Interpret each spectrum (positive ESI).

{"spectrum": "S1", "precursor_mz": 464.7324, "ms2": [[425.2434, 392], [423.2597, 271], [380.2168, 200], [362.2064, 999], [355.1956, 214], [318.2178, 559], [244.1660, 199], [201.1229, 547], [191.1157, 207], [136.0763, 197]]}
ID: No formula scored well. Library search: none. Observed at 2.6 min.

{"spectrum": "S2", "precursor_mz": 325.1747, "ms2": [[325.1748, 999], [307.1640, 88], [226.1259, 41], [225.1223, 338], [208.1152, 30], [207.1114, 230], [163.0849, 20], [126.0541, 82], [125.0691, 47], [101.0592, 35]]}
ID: Best ion formula, uncertain: C16H25N2O5+. The call may need more than this one scan. Observed at 2.8 min.
Peak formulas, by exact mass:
101.0592 C5H9O2+
125.0691 C6H9N2O+
126.0541 C6H8NO2+ (loss of C10H17NO3)
163.0849 C9H11N2O+ (loss of C7H14O4)
207.1114 C11H15N2O2+ (loss of C5H10O3)
225.1223 C11H17N2O3+ (loss of C5H8O2)
307.1640 C16H23N2O4+ (loss of H2O)
325.1748 C16H25N2O5+ precursor

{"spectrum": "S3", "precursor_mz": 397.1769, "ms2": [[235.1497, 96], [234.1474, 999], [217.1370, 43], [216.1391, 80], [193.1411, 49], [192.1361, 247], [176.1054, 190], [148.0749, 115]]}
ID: Likely formula C19H28N2O5S ([M+H]+, ion C19H29N2O5S+). Likely class: Carboxylic acids and derivatives. Observed at 3.7 min.
Peak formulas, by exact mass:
148.0749 C9H10NO+
176.1054 C11H14NO+
192.1361 C12H18NO+
216.1391 C11H22NOS+ (loss of C8H7NO4)
234.1474 C14H20NO2+ (loss of C5H9NO3S)

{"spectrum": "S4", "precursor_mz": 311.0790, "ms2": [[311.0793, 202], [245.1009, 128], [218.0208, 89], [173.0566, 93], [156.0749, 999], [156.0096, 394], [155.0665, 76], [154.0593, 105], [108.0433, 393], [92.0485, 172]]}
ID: Likely Sulfadimethoxine, COc1cc(NS(=O)(=O)c2ccc(N)cc2)nc(OC)n1 (C12H14N4O4S, [M+H]+). Likely class: Benzene and substituted derivatives. Observed at 3.9 min.
Chance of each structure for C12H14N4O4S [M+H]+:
Sulfadimethoxine, COc1cc(NS(=O)(=O)c2ccc(N)cc2)nc(OC)n1, p=79%
sulphamoprine, COc1cc(OC)nc(NS(=O)(=O)c2ccc(N)cc2)n1, p=9%
Sulfadoxine, COc1ncnc(NS(=O)(=O)c2ccc(N)cc2)c1OC, p=5%
something else, p=7%
Peak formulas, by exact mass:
92.0485 C6H6N+ (*c1ccc(N)cc1)
108.0433 C6H6NO+
154.0593 C6H8N3O2+ (*Nc1cc(OC)nc(OC)n1)
156.0096 C6H6NO2S+ (*S(=O)(=O)c1ccc(N)cc1)
156.0749 C6H10N3O2+ (*Nc1cc(OC)nc(OC)n1)
218.0208 C6H8N3O4S+ (*S(=O)(=O)Nc1cc(OC)nc(OC)n1)
245.1009 C12H13N4O2+ (loss of H2O2S)
311.0793 C12H15N4O4S+ precursor

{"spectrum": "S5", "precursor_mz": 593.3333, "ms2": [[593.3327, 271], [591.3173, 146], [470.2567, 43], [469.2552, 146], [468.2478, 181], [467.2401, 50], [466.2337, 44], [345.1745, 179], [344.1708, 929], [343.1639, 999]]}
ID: Likely formula C33H44N4O6 ([M+H]+, ion C33H45N4O6+). Likely class: Tetrapyrroles and derivatives. Observed at 4.1 min.
Chance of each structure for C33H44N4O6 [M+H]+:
CCC1=C(C)C(=O)NC1CC1=NC(=Cc2[nH]c(CC3NC(=O)C(CC)C3C)c(C)c2CCC(=O)O)C(CCC(=O)O)=C1C (in silico), p=12%
CCC=C(C)C(Cc1[nH]c(C=C2N=C(CC3NC(=O)C(C)=C3CC)C(C)=C2CCC(=O)O)c(CCC(=O)O)c1C)NC=O, p=4%
something else, p=84%
Peak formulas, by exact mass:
344.1708 C22H22N3O+
466.2337 C31H32NO3+ (loss of C2H13N3O3)
467.2401 C28H35O6+ (loss of C5H10N4)
469.2552 C28H37O6+ (loss of C5H8N4)
593.3327 C33H45N4O6+ precursor

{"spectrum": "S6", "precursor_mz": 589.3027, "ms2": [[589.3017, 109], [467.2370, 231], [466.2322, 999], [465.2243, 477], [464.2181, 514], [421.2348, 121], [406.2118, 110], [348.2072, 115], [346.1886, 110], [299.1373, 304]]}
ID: Likely formula C33H40N4O6 ([M+H]+, ion C33H41N4O6+). Likely class: Tetrapyrroles and derivatives. Observed at 4.7 min.
Chance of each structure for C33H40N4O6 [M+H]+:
CC=C1C(=CC2=NC(=Cc3[nH]c(CC4NC(=O)C(CC)=C4C)c(C)c3CCC(=O)O)C(CCC(=O)O)=C2C)NC(=O)C1C (in silico), p=13%
something else, p=87%
Peak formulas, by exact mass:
299.1373 C17H19N2O3+
346.1886 C22H24N3O+
348.2072 C15H30N3O6+
406.2118 C29H28NO+ (loss of C4H13N3O5)
464.2181 C31H30NO3+ (loss of C2H11N3O3)
465.2243 C28H33O6+ (loss of C5H8N4)
589.3017 C33H41N4O6+ precursor

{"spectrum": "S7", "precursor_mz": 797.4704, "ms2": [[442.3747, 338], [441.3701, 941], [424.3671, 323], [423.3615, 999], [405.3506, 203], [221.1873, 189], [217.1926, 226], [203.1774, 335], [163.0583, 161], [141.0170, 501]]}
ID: Composition C42H69O14+; not identified further. Likely class: Prenol lipids. Observed at 5.4 min.
Peak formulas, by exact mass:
141.0170 C6H5O4+
163.0583 C6H11O5+
203.1774 C15H23+
217.1926 C16H25+
221.1873 C15H25O+
405.3506 C23H49O5+
441.3701 C30H49O2+

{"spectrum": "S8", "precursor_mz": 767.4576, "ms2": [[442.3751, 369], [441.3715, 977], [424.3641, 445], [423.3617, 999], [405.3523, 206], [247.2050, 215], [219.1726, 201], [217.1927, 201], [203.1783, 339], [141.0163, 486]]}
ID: Composition C41H67O13+; not identified further. Observed at 5.5 min.
Peak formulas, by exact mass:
141.0163 C6H5O4+
203.1783 C15H23+
217.1927 C16H25+
219.1726 C15H23O+
405.3523 C23H49O5+
441.3715 C30H49O2+

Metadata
Organism: Mus musculus
Instrument: maXis
Sample metadata: method: C18 UHPLC maXis positive; extract: 50% methanol; time: post-injection day 10; material: cecal content; genotype: ChAT-Cre; treatment: control (no stimulation); latitude and longitude as deposited: 34.15 N, 118.14 W
Title: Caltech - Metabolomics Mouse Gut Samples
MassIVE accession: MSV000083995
